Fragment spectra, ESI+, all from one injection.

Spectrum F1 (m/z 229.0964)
1) 125.0702 / 1.00 (C6H9N2O+)
2) 126.0733 / 0.06
3) 143.0726 / 0.05
4) 153.0652 / 0.03
5) 153.1015 / 0.19 (C8H13N2O+ (loss of C2H4OS))
6) 158.0270 / 0.03
7) 158.0964 / 0.07
8) 181.0973 / 0.44 (C9H13N2O2+ (loss of CH4S))
9) 182.1002 / 0.06
10) 212.0372 / 0.04
Result: [M+H]+ of C10H16N2O2S; a weak lead is cyclo(methionylpropyl), CSCCC1NC(=O)C2CCCN2C1=O or something close to it. tR 3.3 min.
Possible structures for C10H16N2O2S [M+H]+ (probability): 56% cyclo(methionylpropyl), CSCCC1NC(=O)C2CCCN2C1=O | 44% other

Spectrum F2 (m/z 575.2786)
1) 120.0801 / 0.69
2) 126.0540 / 0.13 (C6H8NO2+)
3) 217.1335 / 0.89 (C13H17N2O+)
4) 226.1185 / 0.36 (C10H16N3O3+)
5) 234.1084 / 0.15
6) 245.1288 / 0.78
7) 331.1610 / 0.73
8) 428.2141 / 1.00
9) 429.2166 / 0.19
10) 575.2822 / 0.74 (precursor)
Result: [M+H]+ of C27H38N6O8; probably NC(=O)CCC(NC(=O)C1CCCN1C(=O)C1CCCN1C(=O)C(N)Cc1ccccc1)C(=O)NC(CO)C(=O)O or a near isomer. Class: Polypeptides. tR 3.3 min.
Possible structures for C27H38N6O8 [M+H]+ (probability): 76% NC(=O)CCC(NC(=O)C1CCCN1C(=O)C1CCCN1C(=O)C(N)Cc1ccccc1)C(=O)NC(CO)C(=O)O | 24% other

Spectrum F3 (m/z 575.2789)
1) 120.0798 / 0.59
2) 126.0545 / 0.12 (C6H8NO2+)
3) 217.1336 / 0.76 (C13H17N2O+)
4) 226.1186 / 0.29
5) 234.1091 / 0.13
6) 245.1286 / 0.66
7) 331.1613 / 0.62
8) 428.2142 / 1.00
9) 429.2167 / 0.17
10) 575.2820 / 0.75 (precursor)
Result: [M+H]+ of C27H38N6O8; probably NC(=O)CCC(NC(=O)C1CCCN1C(=O)C1CCCN1C(=O)C(N)Cc1ccccc1)C(=O)NC(CO)C(=O)O or a near isomer. Class: Polypeptides. tR 3.4 min.
Possible structures for C27H38N6O8 [M+H]+ (probability): 76% NC(=O)CCC(NC(=O)C1CCCN1C(=O)C1CCCN1C(=O)C(N)Cc1ccccc1)C(=O)NC(CO)C(=O)O | 24% other

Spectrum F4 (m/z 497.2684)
1) 127.0858 / 0.22 (C6H11N2O+)
2) 133.0598 / 0.05 (C4H9N2O3+)
3) 155.0808 / 0.38 (C7H11N2O2+)
4) 156.0840 / 0.03
5) 213.0877 / 0.08
6) 230.1136 / 1.00
7) 231.1165 / 0.09
8) 240.1707 / 0.04
9) 268.1656 / 0.03
10) 497.2709 / 0.05 (precursor)
Result: [M+H]+ of C22H36N6O7; a weak lead is CCC(C)C(NC(=O)C1CCCN1C(=O)CN)C(=O)N1CCCC1C(=O)NC(CC(N)=O)C(=O)O or something close to it. tR 3.5 min.
Possible structures for C22H36N6O7 [M+H]+ (probability): 30% CCC(C)C(NC(=O)C1CCCN1C(=O)CN)C(=O)N1CCCC1C(=O)NC(CC(N)=O)C(=O)O | 10% CC(C)CC(NC(=O)C1CCCN1C(=O)CN)C(=O)N1CCCC1C(=O)NC(CC(N)=O)C(=O)O (in silico) | 60% other

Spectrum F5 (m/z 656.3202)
1) 157.0971 / 1.00 (C7H13N2O2+)
2) 185.0920 / 0.85 (C8H13N2O3+)
3) 227.1024 / 0.41
4) 282.1446 / 0.15
5) 314.1716 / 0.14
6) 411.1873 / 0.42
7) 472.2406 / 0.22
8) 524.2704 / 0.33
9) 569.2915 / 0.21 (C25H41N6O9+ (loss of C3H5NO2))
10) 656.3239 / 0.87 (precursor)
Result: [M+H]+ of C28H45N7O11; a weak lead is CCC(C)C(NC(=O)C(CCC(=O)O)NC(=O)C1CCCN1C(=O)C1CCCN1C(=O)C(N)CO)C(=O)NC(CC(N)=O)C(=O)O or something close to it. Class: Polypeptides. tR 3.5 min.
Possible structures for C28H45N7O11 [M+H]+ (probability): 28% CCC(C)C(NC(=O)C(CCC(=O)O)NC(=O)C1CCCN1C(=O)C1CCCN1C(=O)C(N)CO)C(=O)NC(CC(N)=O)C(=O)O | 72% other

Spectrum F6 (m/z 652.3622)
1) 157.0969 / 0.13 (C7H13N2O2+)
2) 208.1077 / 0.15 (C10H14N3O2+)
3) 217.1184 / 0.31
4) 227.1389 / 0.30 (C11H19N2O3+)
5) 314.1708 / 1.00
6) 339.2029 / 0.17
7) 634.3535 / 0.14 (C30H48N7O8+ (loss of H2O))
8) 640.8394 / 0.50
9) 641.3397 / 0.28
10) 652.3654 / 0.30 (precursor)
Result: Tentative composition C30H50N7O9+. tR 3.7 min.

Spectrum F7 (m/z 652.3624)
1) 208.1078 / 0.15 (C10H14N3O2+)
2) 217.1184 / 0.31
3) 227.1388 / 0.40 (C11H19N2O3+)
4) 314.1709 / 1.00
5) 339.2025 / 0.16
6) 618.8438 / 0.16
7) 640.8384 / 0.75
8) 641.3395 / 0.40
9) 641.8420 / 0.18
10) 652.3658 / 0.35 (precursor)
Result: Tentative composition C30H50N7O9+. tR 3.7 min.

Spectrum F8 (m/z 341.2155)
1) 116.0694 / 0.83 (C5H10NO2+)
2) 129.1016 / 0.63 (C6H13N2O+)
3) 143.1171 / 0.99 (C7H15N2O+)
4) 147.0763 / 0.33 (C5H11N2O3+)
5) 156.0755 / 0.32 (C6H10N3O2+)
6) 169.1334 / 0.62 (C9H17N2O+)
7) 197.1286 / 0.38 (C10H17N2O2+)
8) 201.1232 / 0.52 (C9H17N2O3+)
9) 226.1183 / 0.39 (C10H16N3O3+)
10) 244.1285 / 1.00 (C10H18N3O4+ (loss of C6H11N))
Result: C16H29N4O4+; most likely C16H28N4O4 as [M+H]+. No structure assigned. This scan alone may not settle the call. tR 3.7 min.
Possible structures for C16H28N4O4 [M+H]+ (probability): 36% Pro-Lys-Pro, NCCCCC(NC(=O)C1CCCN1)C(=O)N1CCCC1C(=O)O | 4% prolylprolyllysine, NCCCCC(NC(=O)C1CCCN1C(=O)C1CCCN1)C(=O)O | 60% other

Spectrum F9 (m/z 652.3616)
1) 208.1080 / 0.13 (C10H14N3O2+)
2) 217.1182 / 0.28
3) 227.1390 / 0.27 (C11H19N2O3+)
4) 314.1710 / 1.00
5) 315.1741 / 0.14
6) 339.2026 / 0.17
7) 634.3547 / 0.14 (C30H48N7O8+ (loss of H2O))
8) 640.8392 / 0.48
9) 641.3388 / 0.27
10) 652.3654 / 0.32 (precursor)
Result: Tentative composition C30H50N7O9+. tR 3.8 min.

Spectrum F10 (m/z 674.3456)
1) 147.0756 / 0.10 (C5H11N2O3+)
2) 171.1131 / 0.03
3) 233.1285 / 0.12
4) 244.1291 / 1.00
5) 245.1325 / 0.11
6) 261.1236 / 0.07
7) 268.1658 / 0.05
8) 504.2446 / 0.21
9) 505.2471 / 0.06
10) 674.3472 / 0.05 (precursor)
Result: [M+H]+ of C32H47N7O9; a weak lead is CC(N)C(=O)NC(C(=O)N1CCCC1C(=O)NC(Cc1ccc(O)cc1)C(=O)N1CCCC1C(=O)NC(CCC(N)=O)C(=O)O)C(C)C or something close to it. tR 3.8 min.
Possible structures for C32H47N7O9 [M+H]+ (probability): 51% CC(N)C(=O)NC(C(=O)N1CCCC1C(=O)NC(Cc1ccc(O)cc1)C(=O)N1CCCC1C(=O)NC(CCC(N)=O)C(=O)O)C(C)C | 49% other

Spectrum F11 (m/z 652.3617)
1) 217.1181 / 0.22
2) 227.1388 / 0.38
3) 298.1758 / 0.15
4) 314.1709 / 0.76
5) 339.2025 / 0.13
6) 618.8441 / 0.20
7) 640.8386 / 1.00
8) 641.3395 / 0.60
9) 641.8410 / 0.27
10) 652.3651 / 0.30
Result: Tentative composition C30H50N7O9+. tR 3.9 min.

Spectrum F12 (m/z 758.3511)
1) 157.0969 / 1.00 (C7H13N2O2+)
2) 185.0921 / 0.86 (C8H13N2O3+)
3) 227.1028 / 0.31
4) 282.1450 / 0.23
5) 324.1560 / 0.15
6) 340.1862 / 0.15
7) 411.1874 / 0.62
8) 524.2712 / 0.41
9) 574.2718 / 0.18
10) 758.3553 / 0.91 (precursor)
Result: Tentative composition C32H52N7O14+. tR 3.9 min.

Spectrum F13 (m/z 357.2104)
1) 102.0538 / 0.37 (C4H8NO2+)
2) 115.0855 / 0.25 (C5H11N2O+)
3) 129.1016 / 0.90 (C6H13N2O+)
4) 130.0490 / 0.36 (C5H8NO3+)
5) 148.0598 / 0.74 (C5H10NO4+)
6) 198.1243 / 0.15
7) 226.1183 / 1.00 (C10H16N3O3+)
8) 247.1274 / 0.20 (C10H19N2O5+)
9) 263.1389 / 0.30 (C14H19N2O3+ (loss of C2H10N2O2))
10) 339.2027 / 0.22 (C16H27N4O4+ (loss of H2O))
Result: C16H29N4O5+; most likely C16H28N4O5 as [M+H]+. No structure assigned. This scan alone may not settle the call. tR 4.0 min.
Possible structures for C16H28N4O5 [M+H]+ (probability): 14% Pro-Gln-Ile, CCC(C)C(NC(=O)C(CCC(N)=O)NC(=O)C1CCCN1)C(=O)O | 86% other

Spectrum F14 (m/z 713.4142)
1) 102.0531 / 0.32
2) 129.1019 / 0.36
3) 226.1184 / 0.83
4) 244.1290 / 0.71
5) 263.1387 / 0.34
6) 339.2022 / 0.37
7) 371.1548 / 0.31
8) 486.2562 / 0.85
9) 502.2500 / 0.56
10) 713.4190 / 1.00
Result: Low-mass fragments fit 102.0531 C4H8NO2+. Formula: undetermined. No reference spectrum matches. tR 4.0 min.

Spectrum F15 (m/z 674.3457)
1) 147.0759 / 0.10 (C5H11N2O3+)
2) 233.1284 / 0.12
3) 244.1291 / 1.00
4) 245.1322 / 0.10
5) 261.1233 / 0.07
6) 268.1655 / 0.05
7) 407.1922 / 0.03
8) 504.2449 / 0.25
9) 505.2482 / 0.06
10) 674.3497 / 0.05 (precursor)
Result: [M+H]+ of C32H47N7O9; a weak lead is CC(N)C(=O)NC(C(=O)N1CCCC1C(=O)NC(Cc1ccc(O)cc1)C(=O)N1CCCC1C(=O)NC(CCC(N)=O)C(=O)O)C(C)C or something close to it. tR 4.0 min.
Possible structures for C32H47N7O9 [M+H]+ (probability): 51% CC(N)C(=O)NC(C(=O)N1CCCC1C(=O)NC(Cc1ccc(O)cc1)C(=O)N1CCCC1C(=O)NC(CCC(N)=O)C(=O)O)C(C)C | 49% other

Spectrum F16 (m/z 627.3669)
1) 169.1337 / 0.32 (C9H17N2O+)
2) 183.1493 / 0.36 (C10H19N2O+)
3) 197.1287 / 0.68 (C10H17N2O2+)
4) 211.1438 / 0.41 (C11H19N2O2+)
5) 217.1182 / 1.00
6) 310.2127 / 0.21
7) 312.1922 / 0.55
8) 318.1663 / 0.46
9) 411.2605 / 0.80
10) 627.3708 / 0.99 (precursor)
Result: [M+H]+ of C29H50N6O9; a weak lead is CCC(C)C(NC(=O)C1CCCN1C(=O)C(N)C(C)C)C(=O)NC(C(=O)N1CCCC1C(=O)NC(C(=O)O)C(C)O)C(C)O or something close to it. Class: Polypeptides. tR 4.0 min.
Possible structures for C29H50N6O9 [M+H]+ (probability): 38% CCC(C)C(NC(=O)C1CCCN1C(=O)C(N)C(C)C)C(=O)NC(C(=O)N1CCCC1C(=O)NC(C(=O)O)C(C)O)C(C)O | 4% CC(C)CC(NC(=O)C1CCCN1C(=O)C(N)C(C)C)C(=O)NC(C(=O)N1CCCC1C(=O)NC(C(=O)O)C(C)O)C(C)O (in silico) | 58% other

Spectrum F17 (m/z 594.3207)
1) 155.0809 / 0.78 (C7H11N2O2+)
2) 183.1491 / 0.50 (C10H19N2O+)
3) 230.1135 / 0.73
4) 240.1708 / 0.18
5) 252.1343 / 0.39
6) 337.2233 / 0.97
7) 338.2262 / 0.15
8) 365.2182 / 0.67
9) 366.2219 / 0.12
10) 594.3238 / 1.00 (precursor)
Result: [M+H]+ of C27H43N7O8; a weak lead is CCC(C)C(NC(=O)C1CCCN1C(=O)CNC(=O)C1CCCN1)C(=O)N1CCCC1C(=O)NC(CC(N)=O)C(=O)O or something close to it. tR 4.1 min.
Possible structures for C27H43N7O8 [M+H]+ (probability): 68% CCC(C)C(NC(=O)C1CCCN1C(=O)CNC(=O)C1CCCN1)C(=O)N1CCCC1C(=O)NC(CC(N)=O)C(=O)O | 4% CC(C)CC(NC(=O)C1CCCN1C(=O)CNC(=O)C1CCCN1)C(=O)N1CCCC1C(=O)NC(CC(N)=O)C(=O)O (in silico) | 28% other

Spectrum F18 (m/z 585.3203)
1) 101.0697 / 0.30 (C4H9N2O+)
2) 169.1335 / 0.15 (C9H17N2O+)
3) 197.1284 / 0.23 (C10H17N2O2+)
4) 198.1242 / 0.17
5) 226.1186 / 0.71 (C10H16N3O3+)
6) 325.1870 / 0.19
7) 339.2027 / 0.18
8) 472.2401 / 0.14
9) 486.2552 / 0.35 (C21H36N5O8+ (loss of C5H9NO))
10) 585.3235 / 1.00 (precursor)
Result: [M+H]+ of C26H44N6O9; a weak lead is CC(C)CC(NC(=O)C(CCC(N)=O)NC(=O)C1CCCN1C(=O)C(N)C(C)C)C(=O)NC(CCC(=O)O)C(=O)O or something close to it. Class: Polypeptides. tR 4.1 min.
Possible structures for C26H44N6O9 [M+H]+ (probability): 22% CC(C)CC(NC(=O)C(CCC(N)=O)NC(=O)C1CCCN1C(=O)C(N)C(C)C)C(=O)NC(CCC(=O)O)C(=O)O | 4% CCC(C)C(NC(=O)C(CCC(N)=O)NC(=O)C1CCCN1C(=O)C(N)C(C)C)C(=O)NC(CCC(=O)O)C(=O)O (in silico) | 74% other

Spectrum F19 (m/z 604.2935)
1) 136.0750 / 0.50 (C8H10NO+)
2) 169.1334 / 0.48 (C9H17N2O+)
3) 197.1284 / 0.45 (C10H17N2O2+)
4) 227.1025 / 0.61 (C10H15N2O4+)
5) 233.1284 / 0.51
6) 261.1235 / 0.73
7) 326.1710 / 0.58
8) 360.1916 / 0.33
9) 489.2341 / 0.67 (C24H33N4O7+)
10) 604.2967 / 1.00 (precursor)
Result: [M+H]+ of C29H41N5O9; probably beta-casochemotide-1, CC(C)C(NC(=O)C1CCCN1C(=O)C(N)Cc1ccc(O)cc1)C(=O)NC(CCC(=O)O)C(=O)N1CCCC1C(=O)O or a near isomer. Class: Polypeptides. tR 4.2 min.
Possible structures for C29H41N5O9 [M+H]+ (probability): 74% beta-casochemotide-1, CC(C)C(NC(=O)C1CCCN1C(=O)C(N)Cc1ccc(O)cc1)C(=O)NC(CCC(=O)O)C(=O)N1CCCC1C(=O)O | 26% other

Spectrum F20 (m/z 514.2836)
1) 155.0812 / 0.27 (C7H11N2O2+)
2) 169.1333 / 0.18 (C9H17N2O+)
3) 171.1492 / 0.15 (C9H19N2O+)
4) 197.1287 / 0.23 (C10H17N2O2+)
5) 199.1438 / 0.19 (C10H19N2O2+)
6) 213.1234 / 1.00 (C10H17N2O3+)
7) 214.1268 / 0.21
8) 284.1242 / 0.35 (C12H18N3O5+)
9) 415.2187 / 0.50 (C18H31N4O7+ (loss of C5H9NO))
10) 514.2869 / 0.51 (precursor)
Result: C23H40N5O8+; most likely C23H39N5O8 as [M+H]+. No structure assigned. tR 4.2 min.

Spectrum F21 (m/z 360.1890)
1) 98.0589 / 0.16 (C5H8NO+)
2) 116.0699 / 0.09 (C5H10NO2+)
3) 120.0799 / 0.18
4) 126.0539 / 0.11 (C6H8NO2+)
5) 129.1017 / 0.05 (C6H13N2O+)
6) 217.1331 / 0.10 (C13H17N2O+)
7) 244.1285 / 0.05 (C10H18N3O4+)
8) 263.1389 / 1.00 (C14H19N2O3+ (loss of C5H7NO))
9) 264.1408 / 0.15
10) 360.1919 / 0.25 (precursor)
Result: [M+H]+ of C19H25N3O4; a weak lead is Pro-Pro-Phe, O=C(O)C(Cc1ccccc1)NC(=O)C1CCCN1C(=O)C1CCCN1 or something close to it. Class: Polypeptides. tR 4.2 min.
Possible structures for C19H25N3O4 [M+H]+ (probability): 53% Pro-Pro-Phe, O=C(O)C(Cc1ccccc1)NC(=O)C1CCCN1C(=O)C1CCCN1 | 9% Pro-Phe-Pro, O=C(NC(Cc1ccccc1)C(=O)N1CCCC1C(=O)O)C1CCCN1 | 38% other

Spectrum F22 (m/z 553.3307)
1) 147.0757 / 0.17 (C5H11N2O3+)
2) 169.1335 / 0.03
3) 183.1490 / 0.12 (C10H19N2O+)
4) 211.1439 / 0.22 (C11H19N2O2+)
5) 227.1027 / 0.04
6) 244.1290 / 1.00
7) 245.1321 / 0.11
8) 310.2122 / 0.05
9) 343.1976 / 0.04
10) 553.3337 / 0.29 (precursor)
Result: [M+H]+ of C26H44N6O7; a weak lead is CC(C)CC(N)C(=O)N1CCCC1C(=O)NC(C(=O)N1CCCC1C(=O)NC(CCC(N)=O)C(=O)O)C(C)C or something close to it. tR 4.2 min.
Possible structures for C26H44N6O7 [M+H]+ (probability): 54% CC(C)CC(N)C(=O)N1CCCC1C(=O)NC(C(=O)N1CCCC1C(=O)NC(CCC(N)=O)C(=O)O)C(C)C | 7% CCC(C)C(N)C(=O)N1CCCC1C(=O)NC(C(=O)N1CCCC1C(=O)NC(CCC(N)=O)C(=O)O)C(C)C (in silico) | 39% other

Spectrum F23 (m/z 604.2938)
1) 136.0749 / 0.41 (C8H10NO+)
2) 169.1334 / 0.35 (C9H17N2O+)
3) 197.1285 / 0.37 (C10H17N2O2+)
4) 227.1027 / 0.47
5) 233.1281 / 0.42 (C13H17N2O2+)
6) 261.1233 / 0.62
7) 326.1711 / 0.47
8) 360.1916 / 0.28
9) 489.2341 / 0.63 (C24H33N4O7+)
10) 604.2968 / 1.00 (precursor)
Result: [M+H]+ of C29H41N5O9; probably beta-casochemotide-1, CC(C)C(NC(=O)C1CCCN1C(=O)C(N)Cc1ccc(O)cc1)C(=O)NC(CCC(=O)O)C(=O)N1CCCC1C(=O)O or a near isomer. Class: Polypeptides. tR 4.2 min.
Possible structures for C29H41N5O9 [M+H]+ (probability): 74% beta-casochemotide-1, CC(C)C(NC(=O)C1CCCN1C(=O)C(N)Cc1ccc(O)cc1)C(=O)NC(CCC(=O)O)C(=O)N1CCCC1C(=O)O | 26% other

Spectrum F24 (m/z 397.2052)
1) 120.0799 / 0.20
2) 129.1015 / 0.20 (C6H13N2O+)
3) 139.0862 / 0.31 (C7H11N2O+)
4) 183.1488 / 0.69 (C10H19N2O+)
5) 211.1445 / 0.26
6) 215.1391 / 0.31 (C10H19N2O3+)
7) 229.1542 / 1.00 (C11H21N2O3+)
8) 266.1133 / 0.48
9) 286.1754 / 0.24 (C13H24N3O4+)
10) 351.2029 / 0.25 (C17H27N4O4+ (loss of CH2O2))
Result: C18H29N4O6+; most likely C18H28N4O6 as [M+H]+. No structure assigned. tR 4.3 min.

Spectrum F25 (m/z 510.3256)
1) 116.0698 / 0.11 (C5H10NO2+)
2) 171.1490 / 0.13 (C9H19N2O+)
3) 197.1277 / 0.05 (C10H17N2O2+)
4) 199.1440 / 0.19 (C10H19N2O2+)
5) 213.1232 / 1.00 (C10H17N2O3+)
6) 214.1263 / 0.10
7) 229.1545 / 0.08 (C11H21N2O3+)
8) 244.1652 / 0.09 (C11H22N3O3+)
9) 266.1140 / 0.04
10) 351.2024 / 0.06
Result: [M+H]+ of C25H43N5O6; probably CC(C)C(N)C(=O)NC(C(=O)NC(C(=O)N1CCCC1C(=O)N1CCCC1C(=O)O)C(C)C)C(C)C or a near isomer. Class: Polypeptides. tR 4.3 min.
Possible structures for C25H43N5O6 [M+H]+ (probability): 75% CC(C)C(N)C(=O)NC(C(=O)NC(C(=O)N1CCCC1C(=O)N1CCCC1C(=O)O)C(C)C)C(C)C | 25% other

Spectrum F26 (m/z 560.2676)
1) 120.0798 / 0.20
2) 141.1016 / 0.25 (C7H13N2O+)
3) 169.0972 / 0.39 (C8H13N2O2+)
4) 217.1340 / 0.05 (C13H17N2O+)
5) 245.1131 / 1.00
6) 246.1167 / 0.11
7) 316.1654 / 0.11
8) 372.2380 / 0.04
9) 392.1814 / 0.12
10) 560.2710 / 0.29 (precursor)
Result: [M+H]+ of C27H37N5O8; probably CC(N)C(=O)N1CCCC1C(=O)NC(Cc1ccccc1)C(=O)N1CCCC1C(=O)NC(CCC(=O)O)C(=O)O or a near isomer. tR 4.4 min.
Possible structures for C27H37N5O8 [M+H]+ (probability): 78% CC(N)C(=O)N1CCCC1C(=O)NC(Cc1ccccc1)C(=O)N1CCCC1C(=O)NC(CCC(=O)O)C(=O)O | 22% other

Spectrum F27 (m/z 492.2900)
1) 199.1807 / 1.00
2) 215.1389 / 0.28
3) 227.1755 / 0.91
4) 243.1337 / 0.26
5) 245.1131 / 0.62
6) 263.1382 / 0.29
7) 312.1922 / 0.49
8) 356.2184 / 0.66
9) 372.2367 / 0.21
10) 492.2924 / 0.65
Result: Formula: undetermined. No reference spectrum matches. tR 4.5 min.

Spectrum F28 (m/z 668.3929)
1) 98.0587 / 0.10 (C5H8NO+)
2) 126.0539 / 0.13 (C6H8NO2+)
3) 183.1489 / 0.43 (C10H19N2O+)
4) 211.1439 / 0.54 (C11H19N2O2+)
5) 248.1241 / 0.24
6) 308.1969 / 0.24
7) 458.2608 / 0.24
8) 555.3131 / 0.93
9) 556.3168 / 0.24
10) 668.3961 / 1.00 (precursor)
Result: [M+H]+ of C31H53N7O9; a weak lead is CCC(C)C(N)C(=O)N1CCCC1C(=O)N1CCCC1C(=O)NC(CC(C)C)C(=O)NC(C(=O)NC(CCC(N)=O)C(=O)O)C(C)O or something close to it. Class: Polypeptides. tR 4.5 min.
Possible structures for C31H53N7O9 [M+H]+ (probability): 24% CCC(C)C(N)C(=O)N1CCCC1C(=O)N1CCCC1C(=O)NC(CC(C)C)C(=O)NC(C(=O)NC(CCC(N)=O)C(=O)O)C(C)O | 76% other

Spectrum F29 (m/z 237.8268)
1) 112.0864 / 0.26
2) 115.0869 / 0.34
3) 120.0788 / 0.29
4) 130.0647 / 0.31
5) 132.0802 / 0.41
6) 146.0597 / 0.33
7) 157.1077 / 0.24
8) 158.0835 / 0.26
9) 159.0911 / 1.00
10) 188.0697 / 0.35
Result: Formula: undetermined. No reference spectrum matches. tR 4.7 min.

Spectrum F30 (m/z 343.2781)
1) 98.0955 / 0.16 (C6H12N+)
2) 110.0696 / 0.40 (C5H8N3+)
3) 116.0700 / 0.56 (C5H10NO2+)
4) 129.1006 / 0.12 (C6H13N2O+)
5) 140.1430 / 1.00 (C9H18N+)
6) 183.1493 / 0.27 (C10H19N2O+)
7) 197.1651 / 0.30 (C11H21N2O+)
8) 229.1543 / 0.69
9) 253.0938 / 0.16
10) 343.2825 / 0.23 (precursor)
Result: C16H35N6O2+; most likely C16H34N6O2 as [M+H]+. No structure assigned. tR 5.0 min.

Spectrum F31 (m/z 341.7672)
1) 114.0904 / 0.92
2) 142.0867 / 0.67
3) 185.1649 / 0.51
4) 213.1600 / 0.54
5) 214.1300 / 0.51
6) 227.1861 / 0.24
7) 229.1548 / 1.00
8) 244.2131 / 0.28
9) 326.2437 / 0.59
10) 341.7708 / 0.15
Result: Formula: undetermined. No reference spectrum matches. tR 5.2 min.

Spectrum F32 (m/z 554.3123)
1) 126.0541 / 0.04
2) 200.1394 / 0.08 (C9H18N3O2+)
3) 201.1234 / 0.03
4) 228.1342 / 0.03
5) 229.1544 / 0.44 (C11H21N2O3+)
6) 230.1576 / 0.05
7) 263.1389 / 0.12
8) 326.2071 / 1.00
9) 327.2103 / 0.17
10) 360.1916 / 0.26
Result: C26H44N5O8+; most likely C26H43N5O8 as [M+H]+. No structure assigned. This scan alone may not settle the call. tR 5.3 min.
Possible structures for C26H43N5O8 [M+H]+ (probability): 7% CCC(C)C(NC(=O)C1CCCN1C(=O)C1CCCN1C(=O)C(NC(=O)C(N)CC(=O)O)C(C)CC)C(=O)O (in silico) | 3% CCC(C)C(NC(=O)C(N)CC(=O)O)C(=O)N1CCCC1C(=O)N1CCCC1C(=O)NC(CC(C)C)C(=O)O (in silico) | 90% other

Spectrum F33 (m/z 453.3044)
1) 98.0951 / 0.30 (C6H12N+)
2) 154.1585 / 0.82 (C10H20N+)
3) 195.1492 / 0.46 (C11H19N2O+)
4) 211.1803 / 0.69 (C12H23N2O+)
5) 215.1390 / 1.00 (C10H19N2O3+)
6) 223.1442 / 0.15
7) 239.1755 / 0.47
8) 340.2231 / 0.72
9) 341.2253 / 0.11
10) 453.3071 / 0.24 (precursor)
Result: C23H41N4O5+; most likely C23H40N4O5 as [M+H]+. No structure assigned. tR 5.5 min.

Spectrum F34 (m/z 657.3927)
1) 171.1491 / 0.06 (C9H19N2O+)
2) 197.1284 / 0.04
3) 199.1440 / 0.12 (C10H19N2O2+)
4) 263.1390 / 0.31
5) 264.1422 / 0.04
6) 298.2125 / 0.03
7) 360.1918 / 1.00
8) 361.1951 / 0.19
9) 459.2605 / 0.05 (C24H35N4O5+)
10) 657.3965 / 0.05 (precursor)
Result: [M+H]+ of C34H52N6O7; probably CC(C)C(N)C(=O)NC(C(=O)NC(C(=O)N1CCCC1C(=O)N1CCCC1C(=O)NC(Cc1ccccc1)C(=O)O)C(C)C)C(C)C or a near isomer. Class: Polypeptides. tR 5.8 min.
Possible structures for C34H52N6O7 [M+H]+ (probability): 72% CC(C)C(N)C(=O)NC(C(=O)NC(C(=O)N1CCCC1C(=O)N1CCCC1C(=O)NC(Cc1ccccc1)C(=O)O)C(C)C)C(C)C | 28% other

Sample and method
Source: Photorhabdus or Xenorhabdus
Instrument: impact
Preparation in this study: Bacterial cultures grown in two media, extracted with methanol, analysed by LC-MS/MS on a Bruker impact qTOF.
This injection: extract: methanol; material: bacterial culture extract; method: Bruker impact qTOF LC-MS/MS
Dataset: PhotoXeno Thai screen
Repository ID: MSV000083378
